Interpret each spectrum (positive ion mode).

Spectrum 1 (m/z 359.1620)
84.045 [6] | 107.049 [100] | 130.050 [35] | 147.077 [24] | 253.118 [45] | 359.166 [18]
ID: Fragments: 253.118 C12H17N2O4+, 147.077 C5H11N2O3+, 130.050 C5H8NO3+, 107.049 C7H7O+, 84.045 C4H6NO+. C19H23N2O5+; most likely C19H22N2O5 as [M+H]+. No structure assigned. Observed at 1.8 min.

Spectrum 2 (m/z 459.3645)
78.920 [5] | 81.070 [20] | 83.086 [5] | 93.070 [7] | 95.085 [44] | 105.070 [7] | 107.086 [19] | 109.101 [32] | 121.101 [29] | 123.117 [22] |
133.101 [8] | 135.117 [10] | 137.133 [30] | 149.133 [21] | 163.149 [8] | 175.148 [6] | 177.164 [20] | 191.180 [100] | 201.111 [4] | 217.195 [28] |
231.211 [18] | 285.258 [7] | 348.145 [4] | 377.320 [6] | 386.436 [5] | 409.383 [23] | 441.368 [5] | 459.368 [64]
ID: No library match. Tentative formulas, best first: C30H51OS+, score 0.44; C33H47O+, score 0.21. Fragments with one fitting formula: 149.133 C11H17+, 137.133 C10H17+, 123.117 C9H15+, 121.101 C9H13+, 109.101 C8H13+, 107.086 C8H11+, 95.085 C7H11+, 81.070 C6H9+. Observed at 6.0 min.

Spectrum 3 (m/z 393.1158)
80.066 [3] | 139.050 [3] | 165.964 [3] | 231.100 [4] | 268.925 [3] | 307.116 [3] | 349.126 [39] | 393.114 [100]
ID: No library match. Tentative formulas, best first: C18H22ClN4O2S+, score 0.31; C15H17N6O7+, score 0.21. Precursor loses CO2 to 349.126. Fragments with one fitting formula: 139.050 C6H7N2O2+. Observed at 2.7 min.

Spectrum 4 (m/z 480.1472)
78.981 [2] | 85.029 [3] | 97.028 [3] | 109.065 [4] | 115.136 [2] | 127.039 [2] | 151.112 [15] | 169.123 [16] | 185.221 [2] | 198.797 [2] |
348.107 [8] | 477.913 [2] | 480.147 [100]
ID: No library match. Tentative formulas, best first: C17H26N3O13+, score 0.12; C20H27NNaO11+, score 0.09. Fragments with one fitting formula: 169.123 C10H17O2+, 151.112 C10H15O+, 127.039 C6H7O3+, 97.028 C5H5O2+, 85.029 C4H5O2+. Observed at 2.1 min.

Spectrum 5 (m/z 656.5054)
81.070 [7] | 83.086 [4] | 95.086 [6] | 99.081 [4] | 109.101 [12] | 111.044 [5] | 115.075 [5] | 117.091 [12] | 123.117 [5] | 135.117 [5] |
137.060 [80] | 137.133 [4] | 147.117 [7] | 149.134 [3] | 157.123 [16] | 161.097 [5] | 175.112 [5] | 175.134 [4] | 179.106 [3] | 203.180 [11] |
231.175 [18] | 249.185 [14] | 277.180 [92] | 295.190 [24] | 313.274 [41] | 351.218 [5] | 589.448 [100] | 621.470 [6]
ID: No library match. No confident formula. Fragments with one fitting formula: 157.123 C9H17O2+, 147.117 C11H15+, 123.117 C9H15+, 111.044 C6H7O2+, 109.101 C8H13+, 95.086 C7H11+, 81.070 C6H9+. Observed at 6.2 min.

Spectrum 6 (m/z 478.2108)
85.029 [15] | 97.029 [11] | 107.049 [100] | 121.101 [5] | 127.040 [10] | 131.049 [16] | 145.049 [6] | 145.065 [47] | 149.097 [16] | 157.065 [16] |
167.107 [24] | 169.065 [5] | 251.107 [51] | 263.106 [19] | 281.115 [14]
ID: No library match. Tentative formulas, best first: C23H33N3O6P+, score 0.29. Fragments with one fitting formula: 149.097 C10H13O+, 127.040 C6H7O3+, 107.049 C7H7O+, 97.029 C5H5O2+, 85.029 C4H5O2+. Observed at 2.7 min.

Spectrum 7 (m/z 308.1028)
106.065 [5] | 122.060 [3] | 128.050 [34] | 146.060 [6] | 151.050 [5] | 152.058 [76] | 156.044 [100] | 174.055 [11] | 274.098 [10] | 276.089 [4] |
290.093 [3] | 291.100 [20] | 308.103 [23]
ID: Peaks explained: 156.044 C10H6NO+, 128.050 C9H6N+. Likely Toluidine red, Cc1ccc(N=Nc2c(O)ccc3ccccc23)c([N+](=O)[O-])c1 (C17H13N3O3, [M+H]+). Class: Naphthalenes. Observed at 5.4 min.
Possible structures for C17H13N3O3 [M+H]+ (probability): Toluidine red, Cc1ccc(N=Nc2c(O)ccc3ccccc23)c([N+](=O)[O-])c1, p=72%; 1-[(2-methyl-4-nitrophenyl)diazenyl]naphthalen-2-ol, Cc1cc([N+](=O)[O-])ccc1N=Nc1c(O)ccc2ccccc12, p=4%; 1-[(3-methyl-4-nitrophenyl)diazenyl]naphthalen-2-ol, Cc1cc(N=Nc2c(O)ccc3ccccc23)ccc1[N+](=O)[O-], p=4%; 1-[(4-methyl-3-nitrophenyl)diazenyl]naphthalen-2-ol, Cc1ccc(N=Nc2c(O)ccc3ccccc23)cc1[N+](=O)[O-], p=3%; not listed, p=17%

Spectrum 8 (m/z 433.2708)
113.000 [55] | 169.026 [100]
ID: Tentative composition C22H42O6P+. This ion alone may not settle the call. Observed at 5.4 min.

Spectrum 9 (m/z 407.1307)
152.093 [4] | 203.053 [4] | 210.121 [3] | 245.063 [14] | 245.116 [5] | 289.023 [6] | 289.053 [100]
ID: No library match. Tentative formulas, best first: C16H27N2O6S2+, score 0.09. Observed at 2.7 min.

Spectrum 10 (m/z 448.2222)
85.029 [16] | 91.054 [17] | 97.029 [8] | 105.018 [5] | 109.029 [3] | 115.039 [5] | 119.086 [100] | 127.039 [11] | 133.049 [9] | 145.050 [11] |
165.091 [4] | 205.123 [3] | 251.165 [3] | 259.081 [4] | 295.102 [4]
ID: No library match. No confident formula. Fragments with one fitting formula: 145.050 C6H9O4+, 127.039 C6H7O3+, 119.086 C9H11+, 115.039 C5H7O3+, 105.018 C3H5O4+, 97.029 C5H5O2+, 91.054 C7H7+, 85.029 C4H5O2+. Commonly read as 91.054 (benzyl or tropylium), though other structures fit. Observed at 2.3 min.

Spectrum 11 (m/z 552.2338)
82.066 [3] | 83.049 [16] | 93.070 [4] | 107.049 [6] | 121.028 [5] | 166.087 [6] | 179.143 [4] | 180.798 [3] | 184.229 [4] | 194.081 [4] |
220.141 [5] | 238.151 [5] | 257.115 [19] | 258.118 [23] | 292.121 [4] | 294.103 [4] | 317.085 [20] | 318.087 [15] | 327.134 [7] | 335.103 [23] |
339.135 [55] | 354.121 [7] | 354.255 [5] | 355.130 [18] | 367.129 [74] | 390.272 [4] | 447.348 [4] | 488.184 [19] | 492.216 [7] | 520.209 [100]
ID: C29H34N3O8+; most likely C29H33N3O8 as [M+H]+. No structure assigned. Class: Tetrapyrroles and derivatives. A better scan would help confirm this. Observed at 3.0 min.

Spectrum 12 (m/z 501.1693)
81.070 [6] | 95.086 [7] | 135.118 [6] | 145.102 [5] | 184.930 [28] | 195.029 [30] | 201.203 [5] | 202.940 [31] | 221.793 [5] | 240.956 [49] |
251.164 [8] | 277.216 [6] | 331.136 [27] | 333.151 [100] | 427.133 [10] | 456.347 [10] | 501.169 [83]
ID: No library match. No confident formula. Fragments with one fitting formula: 135.118 C10H15+, 95.086 C7H11+, 81.070 C6H9+. Observed at 5.1 min.

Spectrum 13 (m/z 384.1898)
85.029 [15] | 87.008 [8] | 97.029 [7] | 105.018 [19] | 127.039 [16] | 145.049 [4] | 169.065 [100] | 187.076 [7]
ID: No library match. Tentative formulas, best first: C19H27N3NaO4+, score 0.14. Fragments with one fitting formula: 105.018 C3H5O4+, 97.029 C5H5O2+, 87.008 C3H3O3+, 85.029 C4H5O2+. Observed at 2.5 min.

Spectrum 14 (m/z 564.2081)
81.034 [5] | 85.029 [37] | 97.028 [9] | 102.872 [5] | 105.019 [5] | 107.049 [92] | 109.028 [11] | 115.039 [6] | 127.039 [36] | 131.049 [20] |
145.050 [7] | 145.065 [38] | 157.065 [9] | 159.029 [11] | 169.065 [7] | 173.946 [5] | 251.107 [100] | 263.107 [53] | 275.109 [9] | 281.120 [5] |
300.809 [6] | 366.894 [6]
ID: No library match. Tentative formulas, best first: C27H34NO12+, score 0.74. If right, neutral C27H30O12, [M+NH4]+. Assuming C27H34NO12+: main product ions: 263.107 C18H15O2+, 251.107 C17H15O2+, 107.049 C7H7O+. Observed at 2.8 min.

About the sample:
Species: Cucumis melo
MS platform: Q Exactive
Sample metadata: treatment: Pseudomonas 1606; material: root
Project: bacterized plants
